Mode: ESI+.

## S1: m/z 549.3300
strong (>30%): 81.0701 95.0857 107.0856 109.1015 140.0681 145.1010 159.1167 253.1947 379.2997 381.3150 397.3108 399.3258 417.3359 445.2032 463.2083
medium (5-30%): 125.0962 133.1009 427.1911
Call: By mass alone: 159.1167 C12H15+, 145.1010 C11H13+, 133.1009 C10H13+, 109.1015 C8H13+, 107.0856 C8H11+, 95.0857 C7H11+, 81.0701 C6H9+. Formula: undetermined. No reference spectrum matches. It comes off at 234 s.

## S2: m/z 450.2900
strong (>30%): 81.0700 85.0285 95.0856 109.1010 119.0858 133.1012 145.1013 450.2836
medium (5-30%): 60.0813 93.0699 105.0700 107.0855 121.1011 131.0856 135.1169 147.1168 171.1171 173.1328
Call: By mass alone: 173.1328 C13H17+, 171.1171 C13H15+, 147.1168 C11H15+, 145.1013 C11H13+, 135.1169 C10H15+, 133.1012 C10H13+, 131.0856 C10H11+, 119.0858 C9H11+, 109.1010 C8H13+, 107.0855 C8H11+, 105.0700 C8H9+, 95.0856 C7H11+, 93.0699 C7H9+, 85.0285 C4H5O2+, 81.0700 C6H9+, 60.0813 C3H10N+. Possible markers: 85.0285 (the acylcarnitine marker). Formula: undetermined. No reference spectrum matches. It comes off at 239 s.

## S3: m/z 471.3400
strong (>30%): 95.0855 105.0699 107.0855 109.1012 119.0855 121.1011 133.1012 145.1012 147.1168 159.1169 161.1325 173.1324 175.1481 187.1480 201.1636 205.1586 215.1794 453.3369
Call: By mass alone: 173.1324 C13H17+, 161.1325 C12H17+, 159.1169 C12H15+, 147.1168 C11H15+, 145.1012 C11H13+, 133.1012 C10H13+, 119.0855 C9H11+, 109.1012 C8H13+, 107.0855 C8H11+, 105.0699 C8H9+, 95.0855 C7H11+. Formula: undetermined. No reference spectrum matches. It comes off at 285 s.

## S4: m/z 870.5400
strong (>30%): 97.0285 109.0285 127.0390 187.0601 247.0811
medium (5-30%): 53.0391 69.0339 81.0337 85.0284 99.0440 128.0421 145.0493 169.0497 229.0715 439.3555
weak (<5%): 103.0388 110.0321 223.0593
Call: By mass alone: 85.0284 C4H5O2+, 53.0391 C4H5+. Formula: undetermined. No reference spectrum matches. It comes off at 287 s.

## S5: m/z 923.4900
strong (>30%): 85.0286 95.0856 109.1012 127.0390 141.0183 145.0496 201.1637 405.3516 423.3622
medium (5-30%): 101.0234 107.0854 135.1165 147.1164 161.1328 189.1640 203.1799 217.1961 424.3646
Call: By mass alone: 161.1328 C12H17+, 147.1164 C11H15+, 135.1165 C10H15+, 109.1012 C8H13+, 107.0854 C8H11+, 101.0234 C4H5O3+, 95.0856 C7H11+, 85.0286 C4H5O2+. Formula: undetermined. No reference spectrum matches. It comes off at 288 s.

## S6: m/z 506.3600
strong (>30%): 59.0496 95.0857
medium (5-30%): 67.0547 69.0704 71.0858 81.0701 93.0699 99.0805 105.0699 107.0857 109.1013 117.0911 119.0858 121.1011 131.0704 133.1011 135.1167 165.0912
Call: Ion formula probably C26H53NO6P+. This scan alone may not settle the call. Estimated probability 0.85. It comes off at 313 s.
Fragment ions: 59.0496: C3H7O+; 67.0547: C5H7+; 69.0704: C5H9+; 71.0858: C5H11+; 81.0701: C6H9+; 93.0699: C7H9+; 95.0857: C7H11+; 99.0805: C6H11O+; 105.0699: C8H9+; 107.0857: C8H11+; 109.1013: C8H13+; 117.0911: C6H13O2+; 119.0858: C9H11+; 131.0704: C6H11O3+; 133.1011: C10H13+; 135.1167: C10H15+; 165.0912: C10H13O2+

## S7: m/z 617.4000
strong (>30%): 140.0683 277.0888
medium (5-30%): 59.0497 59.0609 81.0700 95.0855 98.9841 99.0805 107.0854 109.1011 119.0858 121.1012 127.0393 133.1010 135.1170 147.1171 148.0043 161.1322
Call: By mass alone: 161.1322 C12H17+, 147.1171 C11H15+, 135.1170 C10H15+, 133.1010 C10H13+, 119.0858 C9H11+, 109.1011 C8H13+, 107.0854 C8H11+, 95.0855 C7H11+, 81.0700 C6H9+, 59.0609 C2H7N2+, 59.0497 C3H7O+. Formula: undetermined. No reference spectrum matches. It comes off at 313 s.

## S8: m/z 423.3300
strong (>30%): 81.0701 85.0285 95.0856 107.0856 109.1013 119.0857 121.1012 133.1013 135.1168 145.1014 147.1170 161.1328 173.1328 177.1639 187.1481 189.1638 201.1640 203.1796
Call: Formula candidates: C22H47O7+, score 0.61. Top candidate: [M+H]+ of C22H46O7. Under C22H47O7+: main product ions: 203.1796 C15H23+, 201.1640 C15H21+, 189.1638 C14H21+, 187.1481 C14H19+, 177.1639 C13H21+, 173.1328 C13H17+, 161.1328 C12H17+, 147.1170 C11H15+, 145.1014 C11H13+, 135.1168 C10H15+, 133.1013 C10H13+, 119.0857 C9H11+, 109.1013 C8H13+, 107.0856 C8H11+, 95.0856 C7H11+, 85.0285 C4H5O2+, 81.0701 C6H9+. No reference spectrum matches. It comes off at 320 s.

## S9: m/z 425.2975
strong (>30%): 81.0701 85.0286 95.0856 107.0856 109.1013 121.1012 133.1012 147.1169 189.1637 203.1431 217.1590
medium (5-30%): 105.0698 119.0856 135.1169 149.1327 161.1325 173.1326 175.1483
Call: By mass alone: 173.1326 C13H17+, 161.1325 C12H17+, 149.1327 C11H17+, 147.1169 C11H15+, 135.1169 C10H15+, 133.1012 C10H13+, 119.0856 C9H11+, 109.1013 C8H13+, 107.0856 C8H11+, 105.0698 C8H9+, 95.0856 C7H11+, 85.0286 C4H5O2+, 81.0701 C6H9+. Formula: undetermined. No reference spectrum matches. It comes off at 325 s.

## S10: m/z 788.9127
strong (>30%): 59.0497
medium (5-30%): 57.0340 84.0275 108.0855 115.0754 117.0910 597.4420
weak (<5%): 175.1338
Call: By mass alone: 59.0497 C3H7O+, 57.0340 C3H5O+. Formula: undetermined. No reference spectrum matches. It comes off at 386 s.

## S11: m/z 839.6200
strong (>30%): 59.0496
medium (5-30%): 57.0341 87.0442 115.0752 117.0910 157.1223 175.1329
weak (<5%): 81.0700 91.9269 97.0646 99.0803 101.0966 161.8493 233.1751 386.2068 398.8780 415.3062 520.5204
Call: By mass alone: 87.0442 C4H7O2+, 59.0496 C3H7O+, 57.0341 C3H5O+. Formula: undetermined. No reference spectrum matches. It comes off at 395 s.

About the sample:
Organism: Mus musculus
Instrument: Q Exactive
Preparation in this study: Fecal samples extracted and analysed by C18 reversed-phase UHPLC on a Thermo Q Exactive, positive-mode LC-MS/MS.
Method: C18 RP UHPLC, Q Exactive, positive mode
Material: feces
Latitude and longitude as deposited: 42.06 N, 87.67 W
Strain: C57BL/6N
Treatment: control (no sleep disruption)
Medium: regular chow diet
Time: day 2 of sleep disruption
Study: ONR MouseStudy
